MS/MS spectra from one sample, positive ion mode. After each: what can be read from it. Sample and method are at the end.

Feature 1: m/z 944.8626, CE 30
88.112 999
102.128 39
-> Best ion formula, uncertain: C60H114NO6+. Retention time: 1522 s.

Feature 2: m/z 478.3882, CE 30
88.112 999 C5H14N+
-> Best ion formula, uncertain: C29H52NO4+. Likely class: Steroids and steroid derivatives. A better scan would help confirm this. Retention time: 1523 s.

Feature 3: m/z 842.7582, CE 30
71.085 999 C5H11+
85.101 724 C6H13+
495.475 279 C32H63O3+
95.085 206 C7H11+
597.504 160
361.977 127
298.768 115
69.070 111 C5H9+
357.077 110
119.085 110 C9H11+
238.828 105
93.070 104 C7H9+
215.146 100
265.729 99
127.147 97
109.101 93 C8H13+
353.927 91
-> Best ion formula, uncertain: C54H100NO5+. Another ion of the same compound would help confirm this. Retention time: 1523 s.

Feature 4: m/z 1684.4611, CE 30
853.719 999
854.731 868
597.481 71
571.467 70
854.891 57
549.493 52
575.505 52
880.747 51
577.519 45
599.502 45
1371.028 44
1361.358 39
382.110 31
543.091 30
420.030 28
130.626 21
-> Best ion formula, uncertain: C106H196NaO12+. Another ion of the same compound would help confirm this. Much of the strong signal is not assigned to this ion. Retention time: 1524 s.

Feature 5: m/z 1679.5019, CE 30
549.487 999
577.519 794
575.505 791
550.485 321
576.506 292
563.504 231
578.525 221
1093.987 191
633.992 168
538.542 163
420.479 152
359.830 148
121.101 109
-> The ion is C106H200NO12+. Another ion of the same compound would help confirm this. Much of the strong signal is not assigned to this ion. Retention time: 1524 s.

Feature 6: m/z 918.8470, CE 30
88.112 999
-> Best ion formula, uncertain: C58H112NO6+. Likely class: Glycerolipids. A better scan would help confirm this. Retention time: 1526 s.

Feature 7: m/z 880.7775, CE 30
71.085 999 C5H11+
74.096 737
85.101 675 C6H13+
535.511 472 C38H65N+•
81.070 219 C6H9+
83.085 207 C6H11+
95.086 178 C7H11+
69.070 172 C5H9+
121.101 164 C9H13+
623.500 157 C41H67O4+
67.054 150 C5H7+
97.101 131 C7H13+
91.054 129 C7H7+
93.069 120 C7H9+
135.117 119 C10H15+
609.523 97 C41H69O3+
131.086 95 C10H11+
598.487 91
107.085 91 C8H11+
105.069 90 C8H9+
109.101 90 C8H13+
79.054 79 C6H7+
-> Best ion formula, uncertain: C57H102NO5+. Retention time: 1527 s.

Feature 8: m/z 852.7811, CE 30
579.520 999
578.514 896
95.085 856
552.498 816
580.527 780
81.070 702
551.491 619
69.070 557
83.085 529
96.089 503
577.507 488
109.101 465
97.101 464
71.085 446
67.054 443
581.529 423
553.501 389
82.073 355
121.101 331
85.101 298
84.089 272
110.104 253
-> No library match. No formula scored well. Fragments with one fitting formula: 121.101 C9H13+, 109.101 C8H13+, 97.101 C7H13+, 95.085 C7H11+, 85.101 C6H13+, 83.085 C6H11+, 81.070 C6H9+, 71.085 C5H11+, 69.070 C5H9+, 67.054 C5H7+. Retention time: 1527 s.

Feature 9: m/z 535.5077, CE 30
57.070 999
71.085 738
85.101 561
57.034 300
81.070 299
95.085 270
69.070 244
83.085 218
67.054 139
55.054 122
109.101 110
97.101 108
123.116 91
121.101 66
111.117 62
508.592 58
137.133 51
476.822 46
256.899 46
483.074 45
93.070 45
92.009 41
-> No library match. Tentative formulas, best first: C35H67O3+ (87% of fragment height). Assuming C35H67O3+: fragments: 137.133 C10H17+, 123.116 C9H15+, 121.101 C9H13+, 111.117 C8H15+, 109.101 C8H13+, 97.101 C7H13+, 95.085 C7H11+, 93.070 C7H9+, 85.101 C6H13+, 83.085 C6H11+, 81.070 C6H9+, 71.085 C5H11+, 69.070 C5H9+, 67.054 C5H7+, 57.070 C4H9+, 57.034 C3H5O+, 55.054 C4H7+. Retention time: 1528 s.

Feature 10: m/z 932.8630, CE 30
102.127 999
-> Best ion formula, uncertain: C59H114NO6+. Retention time: 1528 s.

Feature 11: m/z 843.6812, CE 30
92.011 999
71.085 428 C5H11+
762.197 340
85.101 285 C6H13+
362.720 261
151.814 247
337.409 238
289.982 234
144.060 232
-> Best ion formula, uncertain: C51H96KO6+. Retention time: 1528 s.

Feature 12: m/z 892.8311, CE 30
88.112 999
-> Best ion formula, uncertain: C56H110NO6+. A better scan would help confirm this. Retention time: 1529 s.

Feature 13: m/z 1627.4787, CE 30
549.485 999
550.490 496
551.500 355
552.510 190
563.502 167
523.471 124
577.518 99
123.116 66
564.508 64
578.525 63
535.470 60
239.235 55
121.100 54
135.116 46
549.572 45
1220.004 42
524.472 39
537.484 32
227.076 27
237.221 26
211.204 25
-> Best ion formula, uncertain: C102H196NO12+. Another ion of the same compound would help confirm this. Much of the strong signal is not assigned to this ion. Retention time: 1529 s.

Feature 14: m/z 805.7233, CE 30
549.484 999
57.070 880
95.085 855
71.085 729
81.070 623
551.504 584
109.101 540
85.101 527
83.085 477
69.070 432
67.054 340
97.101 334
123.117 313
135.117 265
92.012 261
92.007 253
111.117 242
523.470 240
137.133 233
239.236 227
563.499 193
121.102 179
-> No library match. No formula scored well. Fragments with one fitting formula: 137.133 C10H17+, 135.117 C10H15+, 123.117 C9H15+, 111.117 C8H15+, 109.101 C8H13+, 97.101 C7H13+, 95.085 C7H11+, 85.101 C6H13+, 83.085 C6H11+, 81.070 C6H9+, 71.085 C5H11+, 69.070 C5H9+, 67.054 C5H7+, 57.070 C4H9+. Retention time: 1530 s.

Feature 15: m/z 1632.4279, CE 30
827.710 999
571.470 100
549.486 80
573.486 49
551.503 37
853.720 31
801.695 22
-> The ion is C102H192NaO12+. Another ion of the same compound would help confirm this. Much of the strong signal is not assigned to this ion. Retention time: 1531 s.

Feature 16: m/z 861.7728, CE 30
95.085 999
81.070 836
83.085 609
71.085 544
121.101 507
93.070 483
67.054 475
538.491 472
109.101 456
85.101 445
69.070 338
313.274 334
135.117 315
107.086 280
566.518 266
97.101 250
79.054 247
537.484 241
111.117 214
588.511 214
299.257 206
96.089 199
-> Best ion formula, uncertain: C54H102NO6+. Retention time: 1532 s.

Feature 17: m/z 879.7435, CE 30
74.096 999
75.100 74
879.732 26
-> The ion is C55H100NaO6+. A better scan would help confirm this. Much of the strong signal is not assigned to this ion. The spectrum may be mixed. Retention time: 1532 s.

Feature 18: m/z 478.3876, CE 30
88.112 999 C5H14N+
-> The ion is C29H52NO4+. A better scan would help confirm this. Retention time: 1533 s.

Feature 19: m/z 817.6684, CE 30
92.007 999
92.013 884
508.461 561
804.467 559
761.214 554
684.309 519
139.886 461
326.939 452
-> Best ion formula, uncertain: C49H94KO6+. Another ion of the same compound would help confirm this. Much of the strong signal is not assigned to this ion. Retention time: 1534 s.

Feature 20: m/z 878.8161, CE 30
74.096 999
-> Best ion formula, uncertain: C55H108NO6+. Retention time: 1535 s.

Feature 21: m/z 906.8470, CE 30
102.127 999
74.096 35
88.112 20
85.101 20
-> Best ion formula, uncertain: C57H112NO6+. Retention time: 1535 s.

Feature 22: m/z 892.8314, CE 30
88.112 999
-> Best ion formula, uncertain: C56H110NO6+. A better scan would help confirm this. Retention time: 1536 s.

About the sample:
Organism: Mus musculus
MS platform: Thermo Q Exactive Orbitrap
Treatment: odd-chain fatty acid mix (FA 15:0, FA 17:0)
Dose: 100 uM
Material: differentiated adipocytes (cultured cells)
Time: 96 h
Genotype: wild type
Strain: 3T3-L1
Data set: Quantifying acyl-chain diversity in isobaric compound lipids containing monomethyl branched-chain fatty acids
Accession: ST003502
